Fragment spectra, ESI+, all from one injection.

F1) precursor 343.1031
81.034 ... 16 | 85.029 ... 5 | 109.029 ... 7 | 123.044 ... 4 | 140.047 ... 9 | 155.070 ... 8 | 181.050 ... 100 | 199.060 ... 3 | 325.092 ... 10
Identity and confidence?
Tentatively COc1cc(C(=O)OCC2OC(O)C(O)C(O)C2O)cc(OC)c1O or a related isomer (C15H20O10, [M+H-H2O]+). Likely class: Tannins. (p = 0.59). RT 94 s.
Candidates for C15H20O10 [M+H-H2O]+, with the chance of each: COc1cc(C(=O)OCC2OC(O)C(O)C(O)C2O)cc(OC)c1O (0.59); Benzoic acid + 1O, 2MeO, O-Hex, COc1cc(C(=O)OC2OC(CO)C(O)C(O)C2O)cc(OC)c1O (0.05); not listed (0.36)
Peaks: 325.092 C15H17O8+ (loss of H2O); 181.050 C9H9O4+ (loss of C6H10O5); 155.070 C8H11O3+ (loss of C7H8O6); 109.029 C6H5O2+; 85.029 C4H5O2+; 81.034 C5H5O+

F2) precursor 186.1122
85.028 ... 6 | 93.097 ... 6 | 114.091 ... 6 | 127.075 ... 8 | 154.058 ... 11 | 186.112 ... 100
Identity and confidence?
Likely formula C9H15NO3 ([M+H]+, ion C9H16NO3+). A better scan would help confirm this. (p = 0.76). RT 92 s.
Peaks: 186.112 precursor; 127.075 C7H11O2+ (loss of C2H5NO); 114.091 C6H12NO+ (loss of C3H4O2); 85.028 C4H5O2+ (loss of C5H11NO)

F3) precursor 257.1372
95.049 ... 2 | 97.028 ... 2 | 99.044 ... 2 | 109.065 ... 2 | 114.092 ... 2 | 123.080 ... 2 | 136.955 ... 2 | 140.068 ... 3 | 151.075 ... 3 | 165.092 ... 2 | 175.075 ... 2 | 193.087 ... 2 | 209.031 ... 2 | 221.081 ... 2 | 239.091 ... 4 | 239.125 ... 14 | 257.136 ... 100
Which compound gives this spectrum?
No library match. No formula scored well. Small ions: 123.080 C8H11O+, 114.092 C6H12NO+, 99.044 C5H7O2+. RT 70 s.

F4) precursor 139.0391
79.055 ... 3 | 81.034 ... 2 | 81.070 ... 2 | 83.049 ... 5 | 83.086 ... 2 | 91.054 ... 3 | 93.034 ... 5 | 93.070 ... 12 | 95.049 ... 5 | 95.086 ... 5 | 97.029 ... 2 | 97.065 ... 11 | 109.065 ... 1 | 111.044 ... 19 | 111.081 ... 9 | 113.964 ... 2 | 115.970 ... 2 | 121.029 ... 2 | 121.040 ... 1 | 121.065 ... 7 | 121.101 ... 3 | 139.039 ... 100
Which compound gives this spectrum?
Ion formula C7H7O3+; adduct and structure open. RT 90 s.

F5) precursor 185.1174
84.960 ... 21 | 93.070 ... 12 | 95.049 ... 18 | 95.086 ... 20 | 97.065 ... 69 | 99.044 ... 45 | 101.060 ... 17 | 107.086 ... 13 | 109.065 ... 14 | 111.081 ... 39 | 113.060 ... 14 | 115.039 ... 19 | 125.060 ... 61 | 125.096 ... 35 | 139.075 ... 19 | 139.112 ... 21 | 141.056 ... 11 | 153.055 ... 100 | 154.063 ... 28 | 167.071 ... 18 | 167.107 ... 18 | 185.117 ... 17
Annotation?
Likely formula C10H16O3 ([M+H]+, ion C10H17O3+). (p = 0.86). RT 71 s.
Peaks: 185.117 precursor; 167.107 C10H15O2+ (loss of H2O); 141.056 C7H9O3+ (loss of C3H8); 139.112 C9H15O+ (loss of CH2O2); 139.075 C8H11O2+ (loss of C2H6O); 125.096 C8H13O+ (loss of C2H4O2); 125.060 C7H9O2+ (loss of C3H8O); 115.039 C5H7O3+ (loss of C5H10); 113.060 C6H9O2+ (loss of C4H8O); 111.081 C7H11O+ (loss of C3H6O2); 109.065 C7H9O+ (loss of C3H8O2); 107.086 C8H11+ (loss of C2H6O3); 101.060 C5H9O2+ (loss of C5H8O); 99.044 C5H7O2+ (loss of C5H10O); 97.065 C6H9O+ (loss of C4H8O2); 95.086 C7H11+ (loss of C3H6O3); 95.049 C6H7O+ (loss of C4H10O2); 93.070 C7H9+ (loss of C3H8O3)

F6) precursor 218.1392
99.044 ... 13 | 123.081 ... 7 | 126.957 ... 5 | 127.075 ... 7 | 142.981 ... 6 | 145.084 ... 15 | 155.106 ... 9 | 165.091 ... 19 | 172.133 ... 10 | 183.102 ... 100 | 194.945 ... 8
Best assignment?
Ion formula C10H20NO4+; adduct and structure open. A better scan would help confirm this. (p = 0.96). RT 96 s.
Peaks: 183.102 C10H15O3+ (loss of H2O + NH3); 172.133 C9H18NO2+ (loss of CH2O2); 165.091 C10H13O2+ (loss of 2 H2O + NH3); 155.106 C9H15O2+ (loss of CH5NO2); 127.075 C7H11O2+ (loss of C3H9NO2); 123.081 C8H11O+ (loss of C2H9NO3); 99.044 C5H7O2+ (loss of C5H13NO2)

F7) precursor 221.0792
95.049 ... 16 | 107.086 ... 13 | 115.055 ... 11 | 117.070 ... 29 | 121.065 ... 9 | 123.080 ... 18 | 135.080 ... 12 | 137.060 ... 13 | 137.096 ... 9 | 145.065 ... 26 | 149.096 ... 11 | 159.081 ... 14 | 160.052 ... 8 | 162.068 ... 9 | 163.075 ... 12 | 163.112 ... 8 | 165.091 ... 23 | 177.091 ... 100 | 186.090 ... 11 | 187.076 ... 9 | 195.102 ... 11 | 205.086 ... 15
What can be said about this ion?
Likely formula C10H14O4 ([M+Na]+, ion C10H14NaO4+). A better scan would help confirm this. (p = 0.72). RT 72 s.
Peaks: 163.075 C10H11O2+ (loss of H3NaO2); 145.065 C10H9O+ (loss of H5NaO3); 137.096 C9H13O+ (loss of CHNaO3); 137.060 C8H9O2+ (loss of C2H5NaO2); 135.080 C9H11O+ (loss of CH3NaO3); 123.080 C8H11O+ (loss of C2H3NaO3); 121.065 C8H9O+ (loss of C2H5NaO3); 117.070 C9H9+ (loss of CH5NaO4); 115.055 C9H7+ (loss of CH7NaO4); 107.086 C8H11+ (loss of C2H3NaO4); 95.049 C6H7O+ (loss of C4H7NaO3)

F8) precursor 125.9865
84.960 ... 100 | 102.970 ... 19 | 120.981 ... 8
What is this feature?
Reads as calcium adduct ion (CaC3H4NO2+). (p = 0.65). RT 80 s.

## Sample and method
Study organism: Homo sapiens
Mass spectrometer: Q Exactive
Study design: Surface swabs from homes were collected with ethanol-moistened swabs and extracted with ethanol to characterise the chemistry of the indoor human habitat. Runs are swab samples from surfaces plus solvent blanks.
Material: surface swab
Extract: ethanol
Setting: house
Dataset: Homechem LCMS data
